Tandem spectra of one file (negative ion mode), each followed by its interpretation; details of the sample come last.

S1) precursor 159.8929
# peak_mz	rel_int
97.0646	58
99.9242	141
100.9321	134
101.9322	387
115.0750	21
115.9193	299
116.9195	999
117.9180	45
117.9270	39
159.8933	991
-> Likely inorganic or metal-containing ion. The spectrum may be mixed. Retention time: 1981 s. CE 21.5.

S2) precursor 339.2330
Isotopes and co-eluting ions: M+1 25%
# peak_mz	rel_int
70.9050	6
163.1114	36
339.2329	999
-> Ion formula C23H31O2-; adduct and structure open. A better scan would help confirm this. Retention time: 1981 s. CE 21.5.

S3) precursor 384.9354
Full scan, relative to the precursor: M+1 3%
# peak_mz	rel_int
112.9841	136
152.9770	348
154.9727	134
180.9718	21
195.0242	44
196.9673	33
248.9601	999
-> Likely inorganic or metal-containing ion. Retention time: 1982 s. CE 21.5.

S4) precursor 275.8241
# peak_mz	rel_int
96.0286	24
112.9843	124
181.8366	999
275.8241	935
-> Likely inorganic or metal-containing ion. A better scan would help confirm this. Retention time: 1982 s. CE 21.5.

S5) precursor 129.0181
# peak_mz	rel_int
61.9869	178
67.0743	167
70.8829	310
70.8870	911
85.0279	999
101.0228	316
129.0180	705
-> Likely inorganic or metal-containing ion. A better scan would help confirm this. The spectrum may be mixed. Retention time: 1982 s. CE 21.5.

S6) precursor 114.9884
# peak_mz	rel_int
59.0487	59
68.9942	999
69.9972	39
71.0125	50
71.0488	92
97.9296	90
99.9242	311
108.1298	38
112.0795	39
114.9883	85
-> Likely inorganic or metal-containing ion. A better scan would help confirm this. Retention time: 1982 s. CE 21.5.

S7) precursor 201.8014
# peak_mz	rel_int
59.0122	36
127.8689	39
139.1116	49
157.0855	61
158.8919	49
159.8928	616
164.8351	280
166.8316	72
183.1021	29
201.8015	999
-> Likely inorganic or metal-containing ion. The spectrum may be mixed. Retention time: 1982 s. CE 21.5.

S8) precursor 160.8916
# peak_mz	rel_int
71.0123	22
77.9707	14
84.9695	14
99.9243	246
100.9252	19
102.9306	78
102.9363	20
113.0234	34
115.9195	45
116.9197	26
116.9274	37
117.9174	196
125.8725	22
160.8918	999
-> Likely inorganic or metal-containing ion. The spectrum may be mixed. Retention time: 1983 s. CE 21.5.

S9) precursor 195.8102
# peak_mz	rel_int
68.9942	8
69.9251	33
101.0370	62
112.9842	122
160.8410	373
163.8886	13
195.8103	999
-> Likely inorganic or metal-containing ion. Retention time: 1983 s. CE 21.5.

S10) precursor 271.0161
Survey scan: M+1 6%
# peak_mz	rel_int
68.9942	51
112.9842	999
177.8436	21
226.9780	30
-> Likely inorganic or metal-containing ion. Retention time: 1983 s. CE 21.5.

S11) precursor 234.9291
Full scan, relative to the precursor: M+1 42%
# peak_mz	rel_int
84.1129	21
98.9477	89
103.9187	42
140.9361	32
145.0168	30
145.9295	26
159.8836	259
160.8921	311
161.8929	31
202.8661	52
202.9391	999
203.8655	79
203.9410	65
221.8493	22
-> Likely inorganic or metal-containing ion. Retention time: 1983 s. CE 21.5.

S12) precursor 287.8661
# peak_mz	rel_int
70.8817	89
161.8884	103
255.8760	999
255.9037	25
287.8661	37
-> Likely inorganic or metal-containing ion. A better scan would help confirm this. Retention time: 1983 s. CE 21.5.

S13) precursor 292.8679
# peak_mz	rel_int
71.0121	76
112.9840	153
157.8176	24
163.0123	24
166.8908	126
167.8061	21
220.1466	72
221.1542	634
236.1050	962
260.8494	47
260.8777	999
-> Likely inorganic or metal-containing ion. A better scan would help confirm this. The spectrum may be mixed. Retention time: 1984 s. CE 21.5.

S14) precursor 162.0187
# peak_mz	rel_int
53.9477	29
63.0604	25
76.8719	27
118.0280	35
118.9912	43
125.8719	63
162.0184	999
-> Likely inorganic or metal-containing ion. A better scan would help confirm this. Retention time: 1984 s. CE 21.5.

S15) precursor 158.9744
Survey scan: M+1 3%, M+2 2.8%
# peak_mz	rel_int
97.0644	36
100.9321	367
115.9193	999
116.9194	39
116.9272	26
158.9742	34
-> Likely inorganic or metal-containing ion. Retention time: 1985 s. CE 21.5.

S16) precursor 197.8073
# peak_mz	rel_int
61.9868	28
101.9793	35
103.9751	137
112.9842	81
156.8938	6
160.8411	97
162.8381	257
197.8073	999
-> Likely inorganic or metal-containing ion. Retention time: 1985 s. CE 21.5.

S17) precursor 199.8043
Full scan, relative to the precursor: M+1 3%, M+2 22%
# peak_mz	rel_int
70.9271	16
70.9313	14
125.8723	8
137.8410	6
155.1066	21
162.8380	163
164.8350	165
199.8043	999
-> Likely inorganic or metal-containing ion. A better scan would help confirm this. Retention time: 1985 s. CE 21.5.

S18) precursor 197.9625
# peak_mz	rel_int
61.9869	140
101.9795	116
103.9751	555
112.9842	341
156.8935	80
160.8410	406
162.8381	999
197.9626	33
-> Likely inorganic or metal-containing ion. The spectrum may be mixed. Retention time: 1985 s. CE 21.5.

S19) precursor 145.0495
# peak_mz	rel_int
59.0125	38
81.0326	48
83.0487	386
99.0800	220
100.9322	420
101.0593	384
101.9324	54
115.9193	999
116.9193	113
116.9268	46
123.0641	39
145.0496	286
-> Likely inorganic or metal-containing ion. A better scan would help confirm this. The spectrum may be mixed. Retention time: 1985 s. CE 21.5.

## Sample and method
Organism or sample type: Solanum lycopersicum
MS platform: Thermo Q Exactive Plus Orbitrap
Study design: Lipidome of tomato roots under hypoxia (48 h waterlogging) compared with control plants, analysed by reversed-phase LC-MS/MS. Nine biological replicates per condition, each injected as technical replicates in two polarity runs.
Treatment: hypoxia (48 h waterlogging)
Strain: Moneymaker
Extract: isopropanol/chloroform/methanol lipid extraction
Material: roots
Method: C30 reversed phase, negative mode
Study: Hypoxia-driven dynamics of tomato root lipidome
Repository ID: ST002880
